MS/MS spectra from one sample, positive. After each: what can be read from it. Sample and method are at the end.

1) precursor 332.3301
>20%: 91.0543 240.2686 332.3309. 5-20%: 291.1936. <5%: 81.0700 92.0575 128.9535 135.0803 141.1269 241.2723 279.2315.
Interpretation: By mass alone: 91.0543 C7H7+. Retention time: 10.5 min.

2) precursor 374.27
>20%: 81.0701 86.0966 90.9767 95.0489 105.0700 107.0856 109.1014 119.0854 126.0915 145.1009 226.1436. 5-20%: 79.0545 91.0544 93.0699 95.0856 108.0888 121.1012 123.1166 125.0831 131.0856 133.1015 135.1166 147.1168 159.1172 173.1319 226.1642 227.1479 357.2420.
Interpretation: By mass alone: 173.1319 C13H17+, 159.1172 C12H15+, 147.1168 C11H15+, 145.1009 C11H13+, 135.1166 C10H15+, 133.1015 C10H13+, 131.0856 C10H11+, 126.0915 C7H12NO+, 123.1166 C9H15+, 121.1012 C9H13+, 119.0854 C9H11+, 109.1014 C8H13+, 107.0856 C8H11+, 105.0700 C8H9+, 95.0856 C7H11+, 93.0699 C7H9+, 91.0544 C7H7+, 86.0966 C5H12N+, 81.0701 C6H9+, 79.0545 C6H7+. Retention time: 10.5 min.

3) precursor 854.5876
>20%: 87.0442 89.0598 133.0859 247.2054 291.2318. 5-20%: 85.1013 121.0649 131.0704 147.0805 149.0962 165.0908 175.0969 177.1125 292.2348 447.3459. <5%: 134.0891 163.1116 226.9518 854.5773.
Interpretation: By mass alone: 149.0962 C10H13O+, 133.0859 C6H13O3+, 131.0704 C6H11O3+, 121.0649 C8H9O+, 89.0598 C4H9O2+, 87.0442 C4H7O2+, 85.1013 C6H13+. Retention time: 10.5 min.

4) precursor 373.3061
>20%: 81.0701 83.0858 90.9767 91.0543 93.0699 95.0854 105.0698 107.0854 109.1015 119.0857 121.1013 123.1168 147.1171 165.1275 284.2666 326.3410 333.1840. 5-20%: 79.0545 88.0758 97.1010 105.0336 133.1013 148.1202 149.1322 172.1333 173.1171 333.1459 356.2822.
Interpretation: By mass alone: 172.1333 C9H18NO2+, 165.1275 C11H17O+, 149.1322 C11H17+, 147.1171 C11H15+, 133.1013 C10H13+, 123.1168 C9H15+, 121.1013 C9H13+, 119.0857 C9H11+, 109.1015 C8H13+, 107.0854 C8H11+, 105.0698 C8H9+, 97.1010 C7H13+, 95.0854 C7H11+, 93.0699 C7H9+, 91.0543 C7H7+, 88.0758 C4H10NO+, 83.0858 C6H11+, 81.0701 C6H9+, 79.0545 C6H7+. Retention time: 10.5 min.

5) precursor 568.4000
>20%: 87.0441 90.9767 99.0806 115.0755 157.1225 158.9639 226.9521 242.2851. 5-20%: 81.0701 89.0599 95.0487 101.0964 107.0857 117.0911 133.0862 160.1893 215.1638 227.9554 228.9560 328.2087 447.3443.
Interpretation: By mass alone: 157.1225 C9H17O2+, 133.0862 C6H13O3+, 117.0911 C6H13O2+, 115.0755 C6H11O2+, 107.0857 C8H11+, 101.0964 C6H13O+, 99.0806 C6H11O+, 89.0599 C4H9O2+, 87.0441 C4H7O2+, 81.0701 C6H9+. Retention time: 10.5 min.

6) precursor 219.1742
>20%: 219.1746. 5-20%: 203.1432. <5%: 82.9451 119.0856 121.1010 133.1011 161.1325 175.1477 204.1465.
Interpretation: By mass alone: 133.1011 C10H13+, 121.1010 C9H13+, 119.0856 C9H11+. Retention time: 10.5 min.

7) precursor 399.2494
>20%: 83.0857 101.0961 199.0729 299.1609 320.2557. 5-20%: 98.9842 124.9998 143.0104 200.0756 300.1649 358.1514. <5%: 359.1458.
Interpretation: By mass alone: 101.0961 C6H13O+, 83.0857 C6H11+. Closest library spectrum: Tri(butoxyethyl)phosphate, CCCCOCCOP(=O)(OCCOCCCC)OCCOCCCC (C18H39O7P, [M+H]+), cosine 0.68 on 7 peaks; too weak to name it. Retention time: 10.5 min.

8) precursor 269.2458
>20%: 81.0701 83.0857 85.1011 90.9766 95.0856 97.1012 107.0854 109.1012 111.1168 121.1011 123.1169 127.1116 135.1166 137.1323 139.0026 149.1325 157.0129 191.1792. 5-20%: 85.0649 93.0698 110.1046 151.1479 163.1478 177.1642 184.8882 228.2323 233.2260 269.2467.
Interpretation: By mass alone: 151.1479 C11H19+, 137.1323 C10H17+, 123.1169 C9H15+, 111.1168 C8H15+, 109.1012 C8H13+, 97.1012 C7H13+, 95.0856 C7H11+, 85.1011 C6H13+, 85.0649 C5H9O+, 83.0857 C6H11+, 81.0701 C6H9+. Retention time: 10.5 min.

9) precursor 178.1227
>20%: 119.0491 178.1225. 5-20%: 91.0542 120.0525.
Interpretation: By mass alone: 91.0542 C7H7+. Retention time: 10.5 min.

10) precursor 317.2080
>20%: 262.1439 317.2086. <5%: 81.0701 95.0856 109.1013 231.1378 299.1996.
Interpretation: By mass alone: 109.1013 C8H13+, 95.0856 C7H11+, 81.0701 C6H9+. Retention time: 10.4 min.

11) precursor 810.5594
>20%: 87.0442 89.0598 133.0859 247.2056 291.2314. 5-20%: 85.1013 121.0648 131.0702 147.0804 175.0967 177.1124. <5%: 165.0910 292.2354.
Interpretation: By mass alone: 131.0702 C6H11O3+, 121.0648 C8H9O+, 89.0598 C4H9O2+, 87.0442 C4H7O2+, 85.1013 C6H13+. Retention time: 10.6 min.

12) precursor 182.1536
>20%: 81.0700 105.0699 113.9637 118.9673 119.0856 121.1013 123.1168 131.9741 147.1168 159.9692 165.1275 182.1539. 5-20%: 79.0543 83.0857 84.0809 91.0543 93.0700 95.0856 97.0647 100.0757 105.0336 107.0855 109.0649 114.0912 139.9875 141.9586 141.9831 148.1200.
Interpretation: By mass alone: 165.1275 C11H17O+, 123.1168 C9H15+, 121.1013 C9H13+, 109.0649 C7H9O+, 107.0855 C8H11+, 100.0757 C5H10NO+, 95.0856 C7H11+, 93.0700 C7H9+, 84.0809 C5H10N+, 83.0857 C6H11+, 81.0700 C6H9+, 79.0543 C6H7+. Retention time: 10.5 min.

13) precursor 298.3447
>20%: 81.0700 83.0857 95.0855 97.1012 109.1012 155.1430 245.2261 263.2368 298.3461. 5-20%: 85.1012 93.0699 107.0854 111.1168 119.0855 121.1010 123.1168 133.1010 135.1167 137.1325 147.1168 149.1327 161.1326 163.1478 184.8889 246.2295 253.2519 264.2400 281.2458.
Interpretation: By mass alone: 97.1012 C7H13+, 95.0855 C7H11+, 93.0699 C7H9+, 85.1012 C6H13+, 83.0857 C6H11+, 81.0700 C6H9+. Retention time: 10.5 min.

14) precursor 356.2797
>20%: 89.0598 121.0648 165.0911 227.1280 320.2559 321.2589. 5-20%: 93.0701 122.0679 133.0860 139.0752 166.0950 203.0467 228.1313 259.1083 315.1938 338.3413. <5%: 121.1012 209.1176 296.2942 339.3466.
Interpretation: By mass alone: 133.0860 C6H13O3+, 121.0648 C8H9O+, 93.0701 C7H9+, 89.0598 C4H9O2+. Retention time: 10.4 min.

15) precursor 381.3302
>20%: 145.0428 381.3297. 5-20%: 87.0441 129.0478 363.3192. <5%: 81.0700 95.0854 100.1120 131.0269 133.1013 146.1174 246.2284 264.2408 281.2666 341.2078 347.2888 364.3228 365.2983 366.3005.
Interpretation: By mass alone: 100.1120 C6H14N+, 95.0854 C7H11+, 87.0441 C4H7O2+, 81.0700 C6H9+. Retention time: 10.5 min.

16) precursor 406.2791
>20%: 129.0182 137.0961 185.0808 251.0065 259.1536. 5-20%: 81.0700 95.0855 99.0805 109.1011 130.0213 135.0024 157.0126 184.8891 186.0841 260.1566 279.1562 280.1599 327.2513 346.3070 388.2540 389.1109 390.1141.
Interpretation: By mass alone: 137.0961 C9H13O+, 109.1011 C8H13+, 99.0805 C6H11O+, 95.0855 C7H11+, 81.0700 C6H9+. Retention time: 10.5 min.

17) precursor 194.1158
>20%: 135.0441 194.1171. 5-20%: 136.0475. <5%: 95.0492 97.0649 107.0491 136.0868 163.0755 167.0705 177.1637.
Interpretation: By mass alone: 107.0491 C7H7O+, 95.0492 C6H7O+. Retention time: 10.4 min.

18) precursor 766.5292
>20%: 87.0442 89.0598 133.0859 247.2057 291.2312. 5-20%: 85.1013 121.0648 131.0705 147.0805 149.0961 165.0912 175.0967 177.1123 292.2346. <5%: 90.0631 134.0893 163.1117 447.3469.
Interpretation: By mass alone: 149.0961 C10H13O+, 133.0859 C6H13O3+, 131.0705 C6H11O3+, 121.0648 C8H9O+, 89.0598 C4H9O2+, 87.0442 C4H7O2+, 85.1013 C6H13+. Retention time: 10.6 min.

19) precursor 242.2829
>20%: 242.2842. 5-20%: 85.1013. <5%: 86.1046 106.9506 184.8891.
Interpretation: By mass alone: 85.1013 C6H13+. Retention time: 10.5 min.

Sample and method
Source given for the study: environmental samples
MS platform: Q Exactive
Preparation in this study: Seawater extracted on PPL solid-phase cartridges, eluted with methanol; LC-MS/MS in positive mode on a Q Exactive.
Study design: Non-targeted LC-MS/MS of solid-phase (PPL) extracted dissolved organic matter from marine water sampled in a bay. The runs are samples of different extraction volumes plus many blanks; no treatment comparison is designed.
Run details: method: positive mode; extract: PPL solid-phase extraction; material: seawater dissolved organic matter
Project: Marine DOM Hawaii K-Bay Survey
Tags: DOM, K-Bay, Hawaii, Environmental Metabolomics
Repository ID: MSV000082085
